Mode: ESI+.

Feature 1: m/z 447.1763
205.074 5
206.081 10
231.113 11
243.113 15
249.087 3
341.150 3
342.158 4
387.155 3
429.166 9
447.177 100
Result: Losses from the precursor: H2O to 429.166, C2H4O2 to 387.155. Candidate ion formulas, none certain: C22H27N2O8+ (100% of fragment height). The first would be C22H26N2O8 as [M+H]+. Assuming C22H27N2O8+: assigned ions: 429.166 C22H25N2O7+, 387.155 C20H23N2O6+, 342.158 C16H24NO7+, 341.150 C19H21N2O4+, 249.087 C12H13N2O4+, 243.113 C14H15N2O2+, 231.113 C13H15N2O2+, 206.081 C11H12NO3+. RT = 0.8 min

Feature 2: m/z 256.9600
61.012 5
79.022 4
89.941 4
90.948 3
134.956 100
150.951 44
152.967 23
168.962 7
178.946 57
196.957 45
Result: Likely inorganic or metal-containing ion. RT = 0.8 min

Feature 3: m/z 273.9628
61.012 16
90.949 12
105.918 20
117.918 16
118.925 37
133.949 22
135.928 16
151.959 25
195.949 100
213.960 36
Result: Likely inorganic or metal-containing ion. RT = 0.8 min

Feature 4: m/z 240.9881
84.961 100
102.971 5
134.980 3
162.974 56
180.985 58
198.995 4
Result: Likely inorganic or metal-containing ion. RT = 0.8 min

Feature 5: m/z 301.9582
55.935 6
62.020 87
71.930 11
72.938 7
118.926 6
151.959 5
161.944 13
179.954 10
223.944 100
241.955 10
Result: Likely inorganic or metal-containing ion. RT = 0.8 min

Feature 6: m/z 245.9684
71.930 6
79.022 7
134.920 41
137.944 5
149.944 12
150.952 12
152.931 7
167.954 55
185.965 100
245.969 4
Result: Likely inorganic or metal-containing ion. RT = 0.8 min

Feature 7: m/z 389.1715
58.066 23 C3H8N+
138.092 8 C8H12NO+
188.071 3 C11H10NO2+
189.079 4 C11H11NO2+•
190.087 2 C11H12NO2+ (C9H13NO4 lost)
197.105 24 C10H15NO3+•
231.113 2 C13H15N2O2+ (C7H10O4 lost)
371.161 12 C20H23N2O5+ (H2O lost)
372.169 12 C20H24N2O5+•
389.172 100 C20H25N2O6+ (precursor)
Result: Tentative composition C20H25N2O6+. RT = 0.8 min

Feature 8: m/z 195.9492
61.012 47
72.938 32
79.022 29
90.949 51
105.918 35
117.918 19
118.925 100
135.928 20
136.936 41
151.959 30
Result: Likely inorganic or metal-containing ion. RT = 0.8 min

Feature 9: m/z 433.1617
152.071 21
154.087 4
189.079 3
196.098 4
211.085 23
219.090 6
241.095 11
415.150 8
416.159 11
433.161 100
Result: Candidate ion formulas, none certain: C21H25N2O8+ (98% of fragment height); C22H29N2O3S2+ (98% of fragment height). The first would be C21H24N2O8 as [M+H]+. Assuming C21H25N2O8+: peaks explained: 415.150 C21H23N2O7+, 196.098 C10H14NO3+, 154.087 C8H12NO2+, 152.071 C8H10NO2+. RT = 0.8 min

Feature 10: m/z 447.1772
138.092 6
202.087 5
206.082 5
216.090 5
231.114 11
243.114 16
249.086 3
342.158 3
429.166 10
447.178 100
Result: Losses from the precursor: H2O to 429.166. Candidate ion formulas, none certain: C22H27N2O8+ (100% of fragment height). The first would be C22H26N2O8 as [M+H]+. Assuming C22H27N2O8+: main product ions: 429.166 C22H25N2O7+, 342.158 C16H24NO7+, 249.086 C12H13N2O4+, 243.114 C14H15N2O2+, 231.114 C13H15N2O2+, 206.082 C11H12NO3+, 202.087 C12H12NO2+, 138.092 C8H12NO+. RT = 0.8 min

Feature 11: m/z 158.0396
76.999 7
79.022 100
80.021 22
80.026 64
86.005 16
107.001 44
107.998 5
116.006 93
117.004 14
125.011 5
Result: Tentative composition C4H13O2S2+. The selected precursor is its M+1 isotope peak. RT = 0.8 min

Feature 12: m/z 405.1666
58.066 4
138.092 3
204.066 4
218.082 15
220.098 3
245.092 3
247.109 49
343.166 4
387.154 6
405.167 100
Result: Candidate ion formulas, none certain: C20H25N2O7+ (91% of fragment height). The first would be C20H24N2O7 as [M+H]+. Assuming C20H25N2O7+: assigned ions: 343.166 C19H23N2O4+, 247.109 C13H15N2O3+, 245.092 C13H13N2O3+, 220.098 C12H14NO3+, 218.082 C12H12NO3+, 204.066 C11H10NO3+, 138.092 C8H12NO+, 58.066 C3H8N+. RT = 0.8 min

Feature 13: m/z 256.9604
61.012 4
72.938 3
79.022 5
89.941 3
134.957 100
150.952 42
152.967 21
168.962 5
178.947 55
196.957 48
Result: Likely inorganic or metal-containing ion. RT = 0.8 min

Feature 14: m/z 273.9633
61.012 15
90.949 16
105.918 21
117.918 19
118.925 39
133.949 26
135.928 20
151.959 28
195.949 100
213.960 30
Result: Likely inorganic or metal-containing ion. RT = 0.8 min

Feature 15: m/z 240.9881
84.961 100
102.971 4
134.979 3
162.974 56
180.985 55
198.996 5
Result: Likely inorganic or metal-containing ion. RT = 0.8 min

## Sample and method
Organism: Tabernaemontana coffeoides
Mass spectrometer: Q Exactive
Study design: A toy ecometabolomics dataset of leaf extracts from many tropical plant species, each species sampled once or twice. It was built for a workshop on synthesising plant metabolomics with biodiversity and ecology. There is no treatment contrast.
Sample: extract: ethyl acetate (100%); material: leaves; method: Q Exactive, reverse phase C18, ESI positive
Project: sdiv ecometabolomics toydataset
Tags: ecometabolomics
